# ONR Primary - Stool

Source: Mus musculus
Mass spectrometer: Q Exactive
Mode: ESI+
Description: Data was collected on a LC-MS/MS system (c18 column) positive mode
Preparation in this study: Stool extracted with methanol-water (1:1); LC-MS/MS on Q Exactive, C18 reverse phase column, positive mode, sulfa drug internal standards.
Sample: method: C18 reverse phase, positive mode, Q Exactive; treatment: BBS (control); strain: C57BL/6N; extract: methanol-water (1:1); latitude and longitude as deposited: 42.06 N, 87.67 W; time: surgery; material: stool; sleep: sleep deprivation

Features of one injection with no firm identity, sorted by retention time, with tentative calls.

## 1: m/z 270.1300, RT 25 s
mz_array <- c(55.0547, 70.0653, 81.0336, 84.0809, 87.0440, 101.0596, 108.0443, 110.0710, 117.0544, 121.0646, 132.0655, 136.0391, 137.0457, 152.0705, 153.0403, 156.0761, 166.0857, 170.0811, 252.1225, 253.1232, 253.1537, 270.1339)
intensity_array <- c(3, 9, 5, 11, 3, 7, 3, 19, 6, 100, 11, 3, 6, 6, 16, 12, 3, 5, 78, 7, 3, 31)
ion <- c(NA, "C4H8N+", "C5H5O+", "C5H10N+", NA, "C5H9O2+", NA, NA, "C5H9O3+", "C8H9O+", "C5H10NO3+", NA, NA, "C8H10NO2+", NA, NA, NA, "C8H12NO3+", NA, NA, NA, "C11H21NNaO5+ (precursor)")
Annotation?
Ion formula probably C11H21NNaO5+. This ion alone may not settle the call.

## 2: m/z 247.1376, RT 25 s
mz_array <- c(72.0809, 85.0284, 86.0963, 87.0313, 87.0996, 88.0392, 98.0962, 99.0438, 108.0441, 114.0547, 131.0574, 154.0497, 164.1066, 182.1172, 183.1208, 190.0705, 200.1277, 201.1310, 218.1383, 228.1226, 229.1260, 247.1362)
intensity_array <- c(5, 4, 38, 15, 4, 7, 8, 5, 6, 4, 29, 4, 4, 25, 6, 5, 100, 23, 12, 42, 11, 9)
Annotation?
Low-mass fragments fit 99.0438 C5H7O2+. Formula: undetermined. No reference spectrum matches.

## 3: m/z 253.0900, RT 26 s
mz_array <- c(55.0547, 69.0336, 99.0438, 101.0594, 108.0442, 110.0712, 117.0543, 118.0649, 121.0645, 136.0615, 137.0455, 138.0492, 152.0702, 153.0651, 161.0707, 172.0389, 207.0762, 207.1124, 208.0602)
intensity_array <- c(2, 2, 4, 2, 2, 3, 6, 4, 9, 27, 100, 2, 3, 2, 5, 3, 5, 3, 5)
ion <- c(NA, NA, "C5H7O2+", NA, NA, NA, "C5H9O3+", NA, "C8H9O+", NA, "C5H5N4O+", NA, NA, NA, "C9H9N2O+ loss of CH4N2O3", NA, NA, NA, NA)
Best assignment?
C10H13N4O4+; most likely C10H12N4O4 as [M+H]+. No structure assigned.
Chance of each structure for C10H12N4O4 [M+H]+: 20% Deoxyinosine, O=c1[nH]cnc2c1ncn2C1CC(O)C(CO)O1 | 3% O=c1[nH]cnc2c1ncn2C1OC(CO)CC1O | 77% other

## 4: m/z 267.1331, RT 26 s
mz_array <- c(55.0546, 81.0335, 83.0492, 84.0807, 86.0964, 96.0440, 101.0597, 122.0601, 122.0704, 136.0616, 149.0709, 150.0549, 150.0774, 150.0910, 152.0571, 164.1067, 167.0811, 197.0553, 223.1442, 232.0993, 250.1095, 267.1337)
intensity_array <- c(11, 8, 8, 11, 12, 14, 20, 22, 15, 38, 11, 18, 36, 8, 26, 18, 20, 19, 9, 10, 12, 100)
ion <- c("C4H7+", "C5H5O+", "C5H7O+", "C5H10N+", "C5H12N+", "C5H6NO+", "C5H9O2+", "C7H8NO+", NA, NA, "C8H9N2O+", "C8H8NO2+", NA, "C9H12NO+", "C7H8N2O2+•", "C10H14NO+", "C8H11N2O2+", "C8H9N2O4+ loss of C5H10", "C12H19N2O2+ loss of CO2", NA, NA, "C13H19N2O4+ (precursor)")
What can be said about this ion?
C13H19N2O4+; most likely C13H18N2O4 as [M+H]+. No structure assigned. A better scan would help confirm this.

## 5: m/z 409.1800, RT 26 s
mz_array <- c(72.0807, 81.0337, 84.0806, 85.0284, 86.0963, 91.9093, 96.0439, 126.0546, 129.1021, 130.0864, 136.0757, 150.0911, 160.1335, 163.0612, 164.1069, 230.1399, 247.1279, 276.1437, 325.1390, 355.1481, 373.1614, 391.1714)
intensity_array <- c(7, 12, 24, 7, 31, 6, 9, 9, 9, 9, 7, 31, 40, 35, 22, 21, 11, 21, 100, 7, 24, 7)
ion <- c("C4H10N+", "C5H5O+", "C5H10N+", "C4H5O2+", "C5H12N+", NA, "C5H6NO+", "C6H8NO2+", "C6H13N2O+", "C6H12NO2+", "C8H10NO+", "C9H12NO+", "C8H18NO2+", NA, "C10H14NO+", NA, "C10H19N2O5+", "C12H22NO6+", "C15H21N2O6+ loss of CH8O4", "C16H23N2O7+ loss of 3 H2O", "C16H25N2O8+ loss of 2 H2O", "C16H27N2O9+ loss of H2O")
What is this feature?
Ion formula probably C16H29N2O10+. A better scan would help confirm this.
Chance of each structure for C16H28N2O10 [M+H]+: 22% N-(1-deoxyfructos-1-yl)-isoleucyl-aspartate, CCC(C)C(NCC1(O)OCC(O)C(O)C1O)C(=O)NC(CC(=O)O)C(=O)O | 3% N-(1-deoxyfructos-1-yl)-valyl-glutamate, CC(C)C(NCC1(O)OCC(O)C(O)C1O)C(=O)NC(CCC(=O)O)C(=O)O | 75% other

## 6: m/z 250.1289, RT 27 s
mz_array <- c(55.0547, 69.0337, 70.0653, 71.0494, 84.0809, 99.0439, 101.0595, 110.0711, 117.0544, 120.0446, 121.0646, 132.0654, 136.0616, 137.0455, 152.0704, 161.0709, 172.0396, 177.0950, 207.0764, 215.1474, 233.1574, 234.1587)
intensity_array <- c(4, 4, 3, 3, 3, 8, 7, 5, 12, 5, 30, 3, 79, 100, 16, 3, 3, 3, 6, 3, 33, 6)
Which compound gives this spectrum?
Ion formula probably C10H20NO6+. A better scan would help confirm this.

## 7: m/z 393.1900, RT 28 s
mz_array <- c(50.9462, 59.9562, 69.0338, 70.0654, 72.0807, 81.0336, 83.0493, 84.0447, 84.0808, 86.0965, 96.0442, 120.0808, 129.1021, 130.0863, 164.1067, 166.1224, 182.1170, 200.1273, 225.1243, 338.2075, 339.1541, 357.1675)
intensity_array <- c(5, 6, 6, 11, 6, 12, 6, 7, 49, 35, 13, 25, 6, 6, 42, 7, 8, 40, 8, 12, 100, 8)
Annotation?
Low-mass fragments fit 166.1224 C10H16NO+, 164.1067 C10H14NO+, 130.0863 C6H12NO2+, 129.1021 C6H13N2O+, 120.0808 C8H10N+, 96.0442 C5H6NO+, 86.0965 C5H12N+, 84.0808 C5H10N+, 84.0447 C4H6NO+, 83.0493 C5H7O+, 81.0336 C5H5O+, 72.0807 C4H10N+, 70.0654 C4H8N+, 69.0338 C4H5O+. Possible markers: 120.0808 (phenylalanine immonium), 86.0965 (leucine or isoleucine immonium), 84.0808 (lysine or pipecolate immonium). Formula: undetermined. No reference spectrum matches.

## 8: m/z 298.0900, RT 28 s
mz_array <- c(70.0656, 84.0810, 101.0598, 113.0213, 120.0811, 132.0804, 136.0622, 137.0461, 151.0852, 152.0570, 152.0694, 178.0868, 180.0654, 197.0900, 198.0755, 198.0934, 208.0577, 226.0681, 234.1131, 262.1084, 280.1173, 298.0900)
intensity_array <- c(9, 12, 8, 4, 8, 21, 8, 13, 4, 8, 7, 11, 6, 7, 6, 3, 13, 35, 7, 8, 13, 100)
ion <- c("C4H8N+", "C5H10N+", "C5H9O2+", "C3H6NaO3+", "C8H10N+", "C9H10N+", NA, "C7H7NO2+•", NA, NA, NA, "C10H12NO2+", "C9H10NO3+", NA, "C9H12NO4+", NA, "C8H11NNaO4+ loss of C3H6O3", "C8H13NNaO5+ loss of C3H4O2", NA, NA, NA, "C11H17NNaO7+ (precursor)")
Which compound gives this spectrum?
Ion formula probably C11H17NNaO7+.
Chance of each structure for C11H17NO7 [M+Na]+: 30% CC(O)=NC1C2OCC(O2)C(O)C1OC(C)C(=O)O | 70% other

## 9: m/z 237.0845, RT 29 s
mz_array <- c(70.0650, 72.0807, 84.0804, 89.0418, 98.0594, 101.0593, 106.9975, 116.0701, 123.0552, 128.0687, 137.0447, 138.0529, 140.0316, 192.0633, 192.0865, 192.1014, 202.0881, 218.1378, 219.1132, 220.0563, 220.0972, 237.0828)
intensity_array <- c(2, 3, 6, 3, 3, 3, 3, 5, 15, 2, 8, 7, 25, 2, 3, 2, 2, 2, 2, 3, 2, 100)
ion <- c("C4H8N+", "C4H10N+", "C5H10N+", NA, "C5H8NO+", "C5H9O2+", NA, "C5H10NO2+", "C6H7N2O+", "C4H11NNaO2+", NA, "C5H9NNaO2+ loss of C4H5NO2", "C4H7NNaO3+ loss of C5H7NO", "C8H11NNaO3+ loss of CH3NO", NA, NA, NA, NA, NA, NA, NA, "C9H14N2NaO4+ (precursor)")
Annotation?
Ion formula probably C9H14N2NaO4+.

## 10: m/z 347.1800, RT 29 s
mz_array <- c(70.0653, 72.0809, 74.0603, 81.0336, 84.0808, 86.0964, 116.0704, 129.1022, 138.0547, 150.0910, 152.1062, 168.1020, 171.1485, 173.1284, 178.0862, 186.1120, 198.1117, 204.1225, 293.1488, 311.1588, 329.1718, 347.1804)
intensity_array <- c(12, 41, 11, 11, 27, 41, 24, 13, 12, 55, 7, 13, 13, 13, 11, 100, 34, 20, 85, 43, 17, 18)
ion <- c("C4H8N+", "C4H10N+", "C3H8NO+", "C5H5O+", "C5H10N+", "C5H12N+", "C5H10NO2+", "C6H13N2O+", "C7H8NO2+", "C9H12NO+", "C9H14NO+", "C9H14NO2+", "C9H19N2O+", "C8H17N2O2+", "C10H12NO2+", "C9H16NO3+", "C10H16NO3+", "C9H18NO4+", "C15H21N2O4+ loss of 3 H2O", "C15H23N2O5+ loss of 2 H2O", NA, "C15H27N2O7+ (precursor)")
Identity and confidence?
C15H27N2O7+; most likely C15H26N2O7 as [M+H]+. No structure assigned.

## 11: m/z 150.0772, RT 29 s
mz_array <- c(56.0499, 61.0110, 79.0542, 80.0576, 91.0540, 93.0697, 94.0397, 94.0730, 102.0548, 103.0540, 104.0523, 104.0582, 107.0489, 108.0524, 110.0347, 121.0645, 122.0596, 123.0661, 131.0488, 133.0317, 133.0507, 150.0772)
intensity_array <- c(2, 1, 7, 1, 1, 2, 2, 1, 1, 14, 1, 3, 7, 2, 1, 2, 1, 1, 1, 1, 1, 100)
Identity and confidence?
C6H8N5+; most likely C6H7N5 as [M+H]+. No structure assigned.

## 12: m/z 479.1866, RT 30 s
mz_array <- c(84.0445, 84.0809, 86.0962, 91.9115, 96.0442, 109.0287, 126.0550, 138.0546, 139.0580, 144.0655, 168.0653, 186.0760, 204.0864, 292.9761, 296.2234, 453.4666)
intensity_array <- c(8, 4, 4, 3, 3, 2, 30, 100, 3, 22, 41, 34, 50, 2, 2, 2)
ion <- c("C4H6NO+", NA, NA, NA, NA, NA, "C6H8NO2+", "C7H8NO2+", NA, "C6H10NO3+", "C8H10NO3+", "C8H12NO4+", "C8H14NO5+", NA, NA, NA)
Identity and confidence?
Likely (NAG)(NAM)-None, CC(=O)NC1C(OC2C(CO)OC(O)C(NC(C)=O)C2OC(C)C(=O)O)OC(CO)C(O)C1O or a close isomer (C19H32N2O13, [M+H-H2O]+). Likely class: Organooxygen compounds.
Chance of each structure: 48% (NAG)(NAM)-None, CC(=O)NC1C(OC2C(CO)OC(O)C(NC(C)=O)C2OC(C)C(=O)O)OC(CO)C(O)C1O as [M+H-H2O]+ | 7% (NAG)(anNAM)-None, CC(=O)NC1C(OC2C3COC(O3)C(NC(C)=O)C2OC(C)C(=O)O)OC(CO)C(O)C1O as [M+H]+ | 7% beta-MurNAc-(1->4)-GlcpNAc, CC(=O)NC1C(O)OC(CO)C(OC2OC(CO)C(O)C(OC(C)C(=O)O)C2NC(C)=O)C1O as [M+H-H2O]+ | 3% CC(=O)NC1C(OC(=O)C(C)OC2C(O)C(CO)OC(O)C2NC(C)=O)OC(CO)C(O)C1O as [M+H-H2O]+ | 35% other

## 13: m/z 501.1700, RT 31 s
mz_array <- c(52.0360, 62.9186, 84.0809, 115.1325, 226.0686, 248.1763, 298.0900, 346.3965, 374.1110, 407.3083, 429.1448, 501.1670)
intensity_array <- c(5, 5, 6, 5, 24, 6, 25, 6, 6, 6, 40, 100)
ion <- c(NA, NA, "C5H10N+", NA, "C8H13NNaO5+", "C16H24O2+•", "C11H17NNaO7+", NA, "C18H18N2O7+•", NA, NA, "C19H30N2NaO12+ (precursor)")
Which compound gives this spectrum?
Ion formula probably C19H30N2NaO12+. A better scan would help confirm this.

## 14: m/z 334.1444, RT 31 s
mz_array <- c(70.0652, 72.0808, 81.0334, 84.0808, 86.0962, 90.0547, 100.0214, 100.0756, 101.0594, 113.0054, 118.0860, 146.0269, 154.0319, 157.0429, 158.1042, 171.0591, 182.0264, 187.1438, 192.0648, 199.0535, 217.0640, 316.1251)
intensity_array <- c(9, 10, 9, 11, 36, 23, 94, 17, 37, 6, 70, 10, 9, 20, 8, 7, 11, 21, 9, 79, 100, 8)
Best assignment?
Low-mass fragments fit 118.0860 C5H12NO2+, 101.0594 C5H9O2+, 100.0756 C5H10NO+, 90.0547 C3H8NO2+, 86.0962 C5H12N+, 84.0808 C5H10N+, 81.0334 C5H5O+, 72.0808 C4H10N+, 70.0652 C4H8N+. Possible markers: 86.0962 (leucine or isoleucine immonium). Formula: undetermined. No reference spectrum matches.

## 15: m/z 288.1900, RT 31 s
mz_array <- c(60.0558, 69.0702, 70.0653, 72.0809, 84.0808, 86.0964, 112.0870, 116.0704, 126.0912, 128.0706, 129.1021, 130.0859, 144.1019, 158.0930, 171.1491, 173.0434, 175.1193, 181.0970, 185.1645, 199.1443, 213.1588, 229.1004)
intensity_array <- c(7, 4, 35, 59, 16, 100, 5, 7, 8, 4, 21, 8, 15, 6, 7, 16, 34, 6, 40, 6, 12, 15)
ion <- c(NA, "C5H9+", "C4H8N+", "C4H10N+", "C5H10N+", "C5H12N+", "C5H10N3+", "C5H10NO2+", "C7H12NO+", "C6H10NO2+", "C6H13N2O+", "C6H12NO2+", "C7H14NO2+", "C6H12N3O2+", "C9H19N2O+", NA, NA, NA, "C10H21N2O+", "C10H19N2O2+ loss of C3H7NO2", "C11H21N2O2+ loss of C2H5NO2", NA)
Best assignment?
Ion formula probably C13H26N3O4+. A better scan would help confirm this.
Chance of each structure for C13H25N3O4 [M+H]+: 12% CC(=O)NC(CCCCN)C(=O)NC(C(=O)O)C(C)C (in silico) | 88% other

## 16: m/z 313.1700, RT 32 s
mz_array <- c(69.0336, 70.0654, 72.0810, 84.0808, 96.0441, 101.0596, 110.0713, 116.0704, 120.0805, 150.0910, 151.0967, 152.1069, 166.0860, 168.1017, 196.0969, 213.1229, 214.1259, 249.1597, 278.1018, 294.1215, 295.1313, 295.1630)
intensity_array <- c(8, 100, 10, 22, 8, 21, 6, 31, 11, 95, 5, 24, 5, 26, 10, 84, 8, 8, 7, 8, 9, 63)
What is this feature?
Low-mass fragments fit 152.1069 C9H14NO+, 150.0910 C9H12NO+, 120.0805 C8H10N+, 116.0704 C5H10NO2+, 110.0713 C5H8N3+, 101.0596 C5H9O2+, 96.0441 C5H6NO+, 84.0808 C5H10N+, 72.0810 C4H10N+, 70.0654 C4H8N+, 69.0336 C4H5O+. Possible markers: 84.0808 (lysine or pipecolate immonium), 70.0654 (proline immonium). Formula: undetermined. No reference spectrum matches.

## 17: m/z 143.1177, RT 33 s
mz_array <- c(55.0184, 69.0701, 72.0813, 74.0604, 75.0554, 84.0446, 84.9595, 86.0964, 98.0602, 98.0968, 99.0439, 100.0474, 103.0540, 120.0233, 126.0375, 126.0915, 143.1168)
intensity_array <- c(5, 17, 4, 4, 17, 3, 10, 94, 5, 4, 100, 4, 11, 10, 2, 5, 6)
ion <- c("C3H3O+ loss of C4H12N2", "C5H9+ loss of C2H6N2O", NA, "C3H8NO+ loss of C4H7N", "C2H7N2O+ loss of C5H8", NA, NA, "C5H12N+ loss of C2H3NO", "C5H8NO+ loss of C2H7N", NA, NA, NA, NA, NA, NA, "C7H12NO+ loss of NH3", "C7H15N2O+ (precursor)")
Which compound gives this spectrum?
C7H15N2O+; most likely C7H14N2O as [M+H]+. No structure assigned.

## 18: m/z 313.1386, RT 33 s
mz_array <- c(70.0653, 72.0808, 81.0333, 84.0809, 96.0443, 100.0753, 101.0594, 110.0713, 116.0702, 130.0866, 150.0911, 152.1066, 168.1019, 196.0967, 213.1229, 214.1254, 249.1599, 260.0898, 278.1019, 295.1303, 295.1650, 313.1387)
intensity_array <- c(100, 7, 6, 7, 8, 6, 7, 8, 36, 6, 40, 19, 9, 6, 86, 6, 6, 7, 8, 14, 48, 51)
ion <- c("C4H8N+", "C4H10N+", "C5H5O+", "C5H10N+", "C5H6NO+", "C5H10NO+", "C5H9O2+", NA, "C5H10NO2+", "C6H12NO2+", "C9H12NO+", "C9H14NO+", "C9H14NO2+", "C10H14NO3+", "C10H17N2O3+", NA, NA, NA, "C14H16NO5+ loss of H2O + NH3", NA, NA, "C14H21N2O6+ (precursor)")
Best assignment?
C14H21N2O6+; most likely C14H20N2O6 as [M+H]+. No structure assigned.
Chance of each structure for C14H20N2O6 [M+H]+: 19% O=C(O)CCC(=O)N1CCCC1C(=O)N1CCCC1C(=O)O (in silico) | 81% other

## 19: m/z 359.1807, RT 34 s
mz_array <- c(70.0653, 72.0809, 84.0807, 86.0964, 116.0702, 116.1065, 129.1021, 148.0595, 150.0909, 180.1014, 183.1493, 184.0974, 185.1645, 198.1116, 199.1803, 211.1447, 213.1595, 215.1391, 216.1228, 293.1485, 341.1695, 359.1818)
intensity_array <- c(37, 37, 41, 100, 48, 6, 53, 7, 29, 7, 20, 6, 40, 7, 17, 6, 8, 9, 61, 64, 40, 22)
ion <- c("C4H8N+", "C4H10N+", "C5H10N+", "C5H12N+", "C5H10NO2+", "C6H14NO+", "C6H13N2O+", "C5H10NO4+", "C9H12NO+", "C10H14NO2+", "C10H19N2O+", "C9H14NO3+", "C10H21N2O+", "C10H16NO3+", "C11H23N2O+", "C11H19N2O2+", "C11H21N2O2+", "C10H19N2O3+", "C10H18NO4+", "C15H21N2O4+ loss of CH6O3", "C16H25N2O6+ loss of H2O", "C16H27N2O7+ (precursor)")
What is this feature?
Ion formula probably C16H27N2O7+. A better scan would help confirm this.

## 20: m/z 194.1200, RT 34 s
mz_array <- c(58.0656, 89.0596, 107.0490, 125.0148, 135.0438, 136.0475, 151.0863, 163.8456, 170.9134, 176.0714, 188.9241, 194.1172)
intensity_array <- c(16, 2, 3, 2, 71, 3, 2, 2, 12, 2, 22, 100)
ion <- c("C3H8N+", NA, "C7H7O+ loss of C4H9NO", NA, "C8H7O2+ loss of C3H9N", NA, NA, NA, NA, NA, NA, "C11H16NO2+ (precursor)")
Best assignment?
C11H16NO2+; most likely C11H15NO2 as [M+H]+. No structure assigned.
Chance of each structure for C11H15NO2 [M+H]+: 30% Butyl 4-aminobenzoate, CCCCOC(=O)c1ccc(N)cc1 | 7% pentyl pyridine-4-carboxylate, CCCCCOC(=O)c1ccncc1 | 63% other

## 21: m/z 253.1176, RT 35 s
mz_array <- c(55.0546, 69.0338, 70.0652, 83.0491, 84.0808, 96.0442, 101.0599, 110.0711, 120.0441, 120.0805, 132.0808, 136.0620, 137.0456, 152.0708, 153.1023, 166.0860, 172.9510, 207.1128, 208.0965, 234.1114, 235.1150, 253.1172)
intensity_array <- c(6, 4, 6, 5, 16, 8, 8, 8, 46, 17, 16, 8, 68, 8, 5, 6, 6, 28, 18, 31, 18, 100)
ion <- c("C4H7+", "C4H5O+", "C4H8N+", "C5H7O+", "C5H10N+", "C5H6NO+", "C5H9O2+", NA, "C7H6NO+", "C8H10N+", "C9H10N+", "C7H8N2O+•", NA, "C8H10NO2+", "C8H13N2O+", "C9H12NO2+ loss of C3H5NO2", NA, "C11H15N2O2+ loss of CH2O2", "C11H14NO3+ loss of CH3NO", NA, NA, "C12H17N2O4+ (precursor)")
What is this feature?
The ion is C12H17N2O4+. Likely class: Carboxylic acids and derivatives. A better scan would help confirm this.

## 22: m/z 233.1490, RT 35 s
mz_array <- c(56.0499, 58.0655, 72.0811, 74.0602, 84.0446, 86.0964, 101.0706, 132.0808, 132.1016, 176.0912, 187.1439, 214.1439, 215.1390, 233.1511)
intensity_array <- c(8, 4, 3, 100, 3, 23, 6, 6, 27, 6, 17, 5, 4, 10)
ion <- c("C3H6N+", "C3H8N+", NA, "C3H8NO+", NA, "C5H12N+", "C4H9N2O+", "C9H10N+", "C6H14NO2+", "C7H14NO4+ loss of C3H7N", "C9H19N2O2+ loss of CH2O2", NA, NA, "C10H21N2O4+ (precursor)")
Identity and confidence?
C10H21N2O4+; most likely C10H20N2O4 as [M+H]+. No structure assigned. Likely class: Carboxylic acids and derivatives.
Chance of each structure for C10H20N2O4 [M+H]+: 30% Threonylleucine, CC(C)CC(NC(=O)C(N)C(C)O)C(=O)O | 10% Thr-Ile, CCC(C)C(NC(=O)C(N)C(C)O)C(=O)O | 60% other
